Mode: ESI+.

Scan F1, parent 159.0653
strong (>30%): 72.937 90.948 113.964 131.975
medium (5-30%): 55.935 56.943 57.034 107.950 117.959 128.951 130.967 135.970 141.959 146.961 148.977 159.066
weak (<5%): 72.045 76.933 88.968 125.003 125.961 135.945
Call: Ion formula probably C7H11O4+. This spectrum alone may not be enough to confirm it. Much of the strong signal is not assigned to this ion. Elutes at 109 s.

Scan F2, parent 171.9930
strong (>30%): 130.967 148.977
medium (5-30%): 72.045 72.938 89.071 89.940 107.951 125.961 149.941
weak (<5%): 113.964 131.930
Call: Likely inorganic or metal-containing ion. Estimated probability 0.80. Elutes at 110 s.

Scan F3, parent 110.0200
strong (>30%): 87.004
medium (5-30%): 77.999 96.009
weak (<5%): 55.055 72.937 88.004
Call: Probably not a sample metabolite as such: magnesium adduct ion, MgC2H4N3O+. A better scan would help confirm this. Estimated probability 0.90. Elutes at 111 s.

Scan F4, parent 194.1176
strong (>30%): 113.964 135.044 [C8H7O2+ (C3H9N lost)] 194.118 [C11H16NO2+ precursor]
medium (5-30%): 58.066 [C3H8N+ (C8H8O2 lost)] 72.938 131.974 136.048
weak (<5%): 71.952 107.049 138.066
Call: Likely formula C11H16NO2 ([M]+, ion C11H16NO2+). Estimated probability 0.75. Elutes at 112 s.
Candidates for C11H16NO2 [M]+, with the chance of each: (4-carboxyphenyl)methyl-trimethylazanium, C[N+](C)(C)Cc1ccc(C(=O)O)cc1 35%; not listed 65%

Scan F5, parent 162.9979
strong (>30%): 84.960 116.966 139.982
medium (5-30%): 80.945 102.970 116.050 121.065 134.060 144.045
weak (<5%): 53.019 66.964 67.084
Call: Likely inorganic or metal-containing ion. Estimated probability 0.80. Elutes at 114 s.

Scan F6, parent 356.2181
strong (>30%): 110.072 [C5H8N3+] 356.218 [C17H30N3O5+ precursor]
medium (5-30%): 52.906 90.977 96.063 156.077 [C6H10N3O2+] 164.094 [C9H12N2O+•] 189.859 310.213 [C16H28N3O3+ (CH2O2 lost)] 325.723
weak (<5%): 59.908
Call: Likely formula C17H29N3O5 ([M+H]+, ion C17H30N3O5+). Likely class: Carboxylic acids and derivatives. A better scan would help confirm this. Estimated probability 0.81. Elutes at 116 s.

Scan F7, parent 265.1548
strong (>30%): 72.081 [C4H10N+ (C10H11NO3 lost)]
medium (5-30%): 120.081 [C8H10N+ (C6H11NO3 lost)] 166.087 [C9H12NO2+ (C5H9NO lost)]
weak (<5%): 226.894
Call: [M+H]+ of C14H20N2O3; a weak lead is Valylphenylalanine, CC(C)C(N)C(=O)NC(Cc1ccccc1)C(=O)O or something close to it. Likely class: Carboxylic acids and derivatives. Estimated probability 0.57. Elutes at 117 s.
Candidates for C14H20N2O3 [M+H]+, with the chance of each: Valylphenylalanine, CC(C)C(N)C(=O)NC(Cc1ccccc1)C(=O)O 57%; not listed 43%

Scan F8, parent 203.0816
strong (>30%): 157.076 [C10H9N2+ (CH2O2 lost)] 203.082 [C11H11N2O2+ precursor]
medium (5-30%): 84.960 86.096 140.045
Call: Likely formula C11H10N2O2 ([M+H]+, ion C11H11N2O2+). Estimated probability 0.90. Elutes at 118 s.

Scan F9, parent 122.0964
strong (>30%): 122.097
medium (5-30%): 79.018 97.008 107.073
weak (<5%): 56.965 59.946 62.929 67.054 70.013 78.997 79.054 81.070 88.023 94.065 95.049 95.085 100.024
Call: Likely formula C8H11N ([M+H]+, ion C8H12N+). Elutes at 126 s.

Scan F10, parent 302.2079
strong (>30%): 72.081 [C4H10N+] 143.118 [C7H15N2O+ (C7H13NO3 lost)] 171.113 [C8H15N2O2+ (C6H13NO2 lost)]
medium (5-30%): 86.097 [C5H12N+] 256.884
Call: Ion formula probably C14H28N3O4+. Estimated probability 0.68. Elutes at 126 s.
Candidates for C14H27N3O4 [M+H]+, with the chance of each: Ala-Val-Leu, CC(C)CC(NC(=O)C(NC(=O)C(C)N)C(C)C)C(=O)O 35%; Val-Ala-Ile, CCC(C)C(NC(=O)C(C)NC(=O)C(N)C(C)C)C(=O)O 7%; Ala-Val-Ile, CCC(C)C(NC(=O)C(NC(=O)C(C)N)C(C)C)C(=O)O 3%; not listed 55%

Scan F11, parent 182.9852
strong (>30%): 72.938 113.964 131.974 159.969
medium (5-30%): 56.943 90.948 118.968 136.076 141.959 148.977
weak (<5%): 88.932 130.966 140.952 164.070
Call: Likely inorganic or metal-containing ion. Estimated probability 0.80. Elutes at 127 s.

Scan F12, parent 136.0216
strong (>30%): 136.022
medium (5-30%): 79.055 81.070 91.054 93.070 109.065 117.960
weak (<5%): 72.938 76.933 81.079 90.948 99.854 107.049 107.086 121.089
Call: Ion formula probably C7H6NS+. A better scan would help confirm this. Elutes at 128 s.

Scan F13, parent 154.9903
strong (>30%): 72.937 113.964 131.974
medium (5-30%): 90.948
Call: Likely inorganic or metal-containing ion. Estimated probability 0.80. Elutes at 130 s.

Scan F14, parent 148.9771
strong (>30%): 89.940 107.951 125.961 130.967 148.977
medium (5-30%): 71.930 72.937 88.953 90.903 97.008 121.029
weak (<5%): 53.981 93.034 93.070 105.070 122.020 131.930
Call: Likely inorganic or metal-containing ion. Estimated probability 0.80. Elutes at 131 s.

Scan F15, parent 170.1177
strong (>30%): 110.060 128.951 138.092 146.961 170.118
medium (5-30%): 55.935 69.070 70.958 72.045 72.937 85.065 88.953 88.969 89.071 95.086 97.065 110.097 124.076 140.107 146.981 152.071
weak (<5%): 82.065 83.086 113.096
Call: Likely formula C9H15NO2 ([M+H]+, ion C9H16NO2+). Much of the strong signal is not assigned to this ion. Elutes at 133 s.

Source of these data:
Source: Rattus norvegicus
MS platform: Q Exactive
Preparation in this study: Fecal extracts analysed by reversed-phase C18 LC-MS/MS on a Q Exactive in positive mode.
This injection: material: feces; setting: chronic disruption of rhythms; treatment: prebiotic diet
Project: ONR Primary - Rat - fecal
Repository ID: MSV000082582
